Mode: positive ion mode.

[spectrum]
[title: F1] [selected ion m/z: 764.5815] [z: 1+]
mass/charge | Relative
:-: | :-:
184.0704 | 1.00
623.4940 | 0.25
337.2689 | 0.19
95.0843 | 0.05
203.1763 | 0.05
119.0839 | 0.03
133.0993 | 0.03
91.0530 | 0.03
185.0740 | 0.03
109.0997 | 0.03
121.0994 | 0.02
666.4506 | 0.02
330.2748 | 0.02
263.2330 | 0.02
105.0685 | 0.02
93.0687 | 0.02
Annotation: Best ion formula, uncertain: C41H83NO9P+. This scan alone may not settle the call. tR 3105 s.

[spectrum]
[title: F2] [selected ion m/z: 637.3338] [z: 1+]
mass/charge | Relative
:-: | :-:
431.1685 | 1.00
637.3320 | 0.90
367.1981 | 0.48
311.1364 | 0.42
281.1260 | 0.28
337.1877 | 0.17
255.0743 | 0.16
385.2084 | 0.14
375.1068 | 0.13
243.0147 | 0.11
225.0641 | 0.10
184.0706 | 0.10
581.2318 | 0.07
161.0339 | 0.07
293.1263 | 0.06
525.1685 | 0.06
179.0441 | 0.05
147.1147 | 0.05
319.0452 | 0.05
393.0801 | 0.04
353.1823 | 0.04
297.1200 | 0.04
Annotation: Candidate ion formulas, none certain: C32H49N2O11+ (score 0.60, explains 86%). If C32H49N2O11+: assigned ions: 431.1685 C23H27O8+, 393.0801 C18H17O10+, 385.2084 C16H33O10+, 375.1068 C19H19O8+, 367.1981 C16H31O9+, 353.1823 C15H29O9+, 319.0452 C15H11O8+, 243.0147 C9H7O8+, 179.0441 C8H7N2O3+, 161.0339 C8H5N2O2+. tR 2940 s.

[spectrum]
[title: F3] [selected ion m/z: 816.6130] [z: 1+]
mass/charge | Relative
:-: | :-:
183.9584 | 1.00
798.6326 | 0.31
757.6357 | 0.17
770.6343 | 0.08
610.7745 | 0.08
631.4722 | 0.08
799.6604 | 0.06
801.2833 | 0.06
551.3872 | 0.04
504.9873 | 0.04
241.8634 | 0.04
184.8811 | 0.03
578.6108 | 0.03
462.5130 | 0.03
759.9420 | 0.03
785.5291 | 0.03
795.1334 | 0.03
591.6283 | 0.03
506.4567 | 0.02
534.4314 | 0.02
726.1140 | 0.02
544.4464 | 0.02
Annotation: Best ion formula, uncertain: C45H87NO9P+. This scan alone may not settle the call. Much of the strong signal is not assigned to this ion. tR 3184 s.

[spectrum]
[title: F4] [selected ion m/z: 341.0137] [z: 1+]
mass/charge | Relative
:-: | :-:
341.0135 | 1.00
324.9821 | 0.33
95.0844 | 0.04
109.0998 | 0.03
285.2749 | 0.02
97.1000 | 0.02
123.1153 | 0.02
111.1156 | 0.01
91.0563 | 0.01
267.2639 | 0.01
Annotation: Candidate ion formulas, none certain: C13H9O11+ (score 0.18, explains 34%). tR 3037 s.

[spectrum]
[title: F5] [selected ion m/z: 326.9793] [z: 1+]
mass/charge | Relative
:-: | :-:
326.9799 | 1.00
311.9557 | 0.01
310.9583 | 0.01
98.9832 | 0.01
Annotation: Likely inorganic or metal-containing ion. tR 3049 s.

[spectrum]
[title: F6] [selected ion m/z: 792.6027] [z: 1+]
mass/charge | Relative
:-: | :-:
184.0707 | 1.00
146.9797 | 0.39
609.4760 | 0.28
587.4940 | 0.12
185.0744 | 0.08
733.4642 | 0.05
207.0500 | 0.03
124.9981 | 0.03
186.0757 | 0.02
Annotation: Best ion formula, uncertain: C43H85NO9P+. What was isolated is the M+2 isotope of that ion. tR 3154 s.

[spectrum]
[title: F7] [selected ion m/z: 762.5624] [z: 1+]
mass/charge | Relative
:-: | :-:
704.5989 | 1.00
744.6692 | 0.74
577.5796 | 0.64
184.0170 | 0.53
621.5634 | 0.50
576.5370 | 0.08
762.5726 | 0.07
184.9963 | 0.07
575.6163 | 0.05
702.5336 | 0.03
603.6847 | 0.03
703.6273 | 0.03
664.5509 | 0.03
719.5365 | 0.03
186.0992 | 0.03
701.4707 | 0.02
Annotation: Best ion formula, uncertain: C41H81NO9P+. This scan alone may not settle the call. Much of the strong signal is not assigned to this ion. tR 2897 s.

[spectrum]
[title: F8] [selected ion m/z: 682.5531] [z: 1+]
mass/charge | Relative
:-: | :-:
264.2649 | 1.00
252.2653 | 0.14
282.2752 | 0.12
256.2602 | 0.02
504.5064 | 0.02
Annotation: Likely inorganic or metal-containing ion. This scan alone may not settle the call. tR 3154 s.

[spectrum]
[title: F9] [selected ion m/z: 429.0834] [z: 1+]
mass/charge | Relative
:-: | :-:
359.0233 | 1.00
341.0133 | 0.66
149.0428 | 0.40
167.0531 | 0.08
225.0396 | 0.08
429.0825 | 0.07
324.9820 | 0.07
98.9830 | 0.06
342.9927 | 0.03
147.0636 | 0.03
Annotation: Likely magnesium adduct ion: MgC18H19N3O6S+. tR 3037 s.

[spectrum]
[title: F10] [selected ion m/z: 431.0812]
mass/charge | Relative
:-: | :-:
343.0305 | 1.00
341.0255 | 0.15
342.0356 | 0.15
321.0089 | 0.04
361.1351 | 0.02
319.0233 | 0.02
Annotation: Likely inorganic or metal-containing ion. This scan alone may not settle the call. tR 3042 s.

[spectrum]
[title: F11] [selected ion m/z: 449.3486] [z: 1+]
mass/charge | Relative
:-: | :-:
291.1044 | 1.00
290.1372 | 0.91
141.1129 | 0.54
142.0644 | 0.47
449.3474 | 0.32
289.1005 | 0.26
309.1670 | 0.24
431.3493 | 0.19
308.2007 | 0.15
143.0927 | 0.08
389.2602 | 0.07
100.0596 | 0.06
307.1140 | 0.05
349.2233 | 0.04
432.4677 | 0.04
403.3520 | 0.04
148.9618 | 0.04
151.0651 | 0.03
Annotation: Small ions: 142.0644 C10H8N+, 141.1129 C6H13N4+. tR 2860 s.

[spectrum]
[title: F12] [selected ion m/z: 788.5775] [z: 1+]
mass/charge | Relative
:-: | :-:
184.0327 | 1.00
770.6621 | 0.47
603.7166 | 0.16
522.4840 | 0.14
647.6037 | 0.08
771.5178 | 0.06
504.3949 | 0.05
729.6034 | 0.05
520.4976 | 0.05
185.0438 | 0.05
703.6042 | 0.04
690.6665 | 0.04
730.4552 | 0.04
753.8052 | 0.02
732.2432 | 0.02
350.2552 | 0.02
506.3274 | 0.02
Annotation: Best ion formula, uncertain: C43H83NO9P+. This scan alone may not settle the call. tR 2962 s.

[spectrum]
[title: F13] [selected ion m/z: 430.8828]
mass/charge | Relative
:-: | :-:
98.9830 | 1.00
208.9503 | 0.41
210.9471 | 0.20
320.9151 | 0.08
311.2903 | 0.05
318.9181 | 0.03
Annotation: Likely inorganic or metal-containing ion. tR 2530 s.

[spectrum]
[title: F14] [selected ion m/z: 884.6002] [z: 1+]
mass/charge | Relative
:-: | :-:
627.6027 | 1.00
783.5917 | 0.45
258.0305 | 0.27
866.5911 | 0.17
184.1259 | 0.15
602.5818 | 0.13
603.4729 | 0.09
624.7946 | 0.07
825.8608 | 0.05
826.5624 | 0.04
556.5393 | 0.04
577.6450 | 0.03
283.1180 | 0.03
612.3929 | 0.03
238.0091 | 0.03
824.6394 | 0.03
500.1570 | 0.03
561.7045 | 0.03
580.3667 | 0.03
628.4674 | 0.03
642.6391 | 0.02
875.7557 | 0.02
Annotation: Best ion formula, uncertain: C48H87NO11P+. This scan alone may not settle the call. tR 3116 s.
Peaks:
- 866.5911 C48H85NO10P+ (H2O lost)
- 783.5917 C45H84O8P+
- 603.4729 C34H68O6P+
- 258.0305 C13H9NO3P+

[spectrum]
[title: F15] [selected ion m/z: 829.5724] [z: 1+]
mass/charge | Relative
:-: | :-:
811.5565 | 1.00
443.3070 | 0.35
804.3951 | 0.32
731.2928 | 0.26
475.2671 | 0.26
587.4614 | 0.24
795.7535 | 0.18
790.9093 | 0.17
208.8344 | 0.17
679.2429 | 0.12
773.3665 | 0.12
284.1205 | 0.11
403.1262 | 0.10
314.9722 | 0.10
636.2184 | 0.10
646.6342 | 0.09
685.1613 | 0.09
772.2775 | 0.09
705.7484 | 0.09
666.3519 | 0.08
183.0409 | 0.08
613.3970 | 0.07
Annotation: Best ion formula, uncertain: C42H83N2NaO10P+. Another ion of the same compound would help confirm this. tR 2782 s.
Peaks:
- 811.5565 C42H81N2NaO9P+ (H2O lost)

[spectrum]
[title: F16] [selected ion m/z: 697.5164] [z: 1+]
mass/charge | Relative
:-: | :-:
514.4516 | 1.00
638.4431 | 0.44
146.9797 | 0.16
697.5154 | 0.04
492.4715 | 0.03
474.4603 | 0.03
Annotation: Losses from the precursor: C3H9N to 638.4431. Candidate ion formulas, none certain: C42H69N2O6+ (score 0.18, explains 93%). tR 2728 s.

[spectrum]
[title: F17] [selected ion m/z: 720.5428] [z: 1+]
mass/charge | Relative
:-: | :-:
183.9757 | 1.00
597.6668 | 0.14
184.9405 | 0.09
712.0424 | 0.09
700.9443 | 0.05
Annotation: Best ion formula, uncertain: C42H74NO8+. This scan alone may not settle the call. Much of the strong signal is not assigned to this ion. tR 3191 s.

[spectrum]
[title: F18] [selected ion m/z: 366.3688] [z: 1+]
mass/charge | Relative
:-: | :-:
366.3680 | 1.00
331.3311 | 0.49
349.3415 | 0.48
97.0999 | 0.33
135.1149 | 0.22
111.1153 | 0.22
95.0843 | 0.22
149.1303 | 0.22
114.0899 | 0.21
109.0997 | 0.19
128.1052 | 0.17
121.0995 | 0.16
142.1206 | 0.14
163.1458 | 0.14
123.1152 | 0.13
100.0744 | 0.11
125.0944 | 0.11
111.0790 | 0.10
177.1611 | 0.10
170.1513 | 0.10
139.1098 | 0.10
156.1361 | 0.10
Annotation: Losses from the precursor: NH3 to 349.3415, H2O + NH3 to 331.3311. tR 2839 s.

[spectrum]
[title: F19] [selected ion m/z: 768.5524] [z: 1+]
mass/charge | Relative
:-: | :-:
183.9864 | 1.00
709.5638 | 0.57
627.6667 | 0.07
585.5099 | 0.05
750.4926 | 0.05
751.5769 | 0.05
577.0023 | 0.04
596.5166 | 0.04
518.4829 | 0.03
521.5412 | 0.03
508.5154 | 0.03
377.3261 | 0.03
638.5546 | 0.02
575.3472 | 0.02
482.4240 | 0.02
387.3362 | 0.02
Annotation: Best ion formula, uncertain: C43H79NO8P+. This scan alone may not settle the call. tR 3008 s.

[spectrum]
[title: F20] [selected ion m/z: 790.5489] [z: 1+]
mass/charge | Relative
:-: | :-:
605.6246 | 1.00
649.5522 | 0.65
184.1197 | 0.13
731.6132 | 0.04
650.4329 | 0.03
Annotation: Best ion formula, uncertain: C42H79NO10P+. What was isolated is the M+2 isotope of that ion. tR 3252 s.

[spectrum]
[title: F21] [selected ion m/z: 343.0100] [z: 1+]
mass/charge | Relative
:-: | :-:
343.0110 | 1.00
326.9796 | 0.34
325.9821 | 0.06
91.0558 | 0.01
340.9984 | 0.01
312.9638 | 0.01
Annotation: Likely inorganic or metal-containing ion. tR 3045 s.

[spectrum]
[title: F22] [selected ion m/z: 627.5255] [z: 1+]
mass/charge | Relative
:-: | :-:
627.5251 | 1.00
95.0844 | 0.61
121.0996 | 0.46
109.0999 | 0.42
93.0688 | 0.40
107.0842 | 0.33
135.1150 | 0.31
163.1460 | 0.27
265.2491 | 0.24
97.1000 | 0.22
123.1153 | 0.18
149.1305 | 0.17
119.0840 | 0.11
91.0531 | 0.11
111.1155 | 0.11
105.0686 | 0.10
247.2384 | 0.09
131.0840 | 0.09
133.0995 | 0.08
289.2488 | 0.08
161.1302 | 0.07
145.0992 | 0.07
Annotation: Best ion formula, uncertain: C41H69O4+. What was isolated is the M+2 isotope of that ion. tR 2864 s.

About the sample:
Organism or sample type: Homo sapiens
MS platform: LTQ Orbitrap Velos
Sample: material: cultured lung cells, lipid extract; treatment: pandemic H1N1 influenza virus (Cal04); strain: Calu-3; time: 7 h; method: lipidomics LC-MS/MS, positive mode, C18 column, LTQ Orbitrap Velos; extract: MPLEx chloroform/methanol, organic phase (lipids)
Title: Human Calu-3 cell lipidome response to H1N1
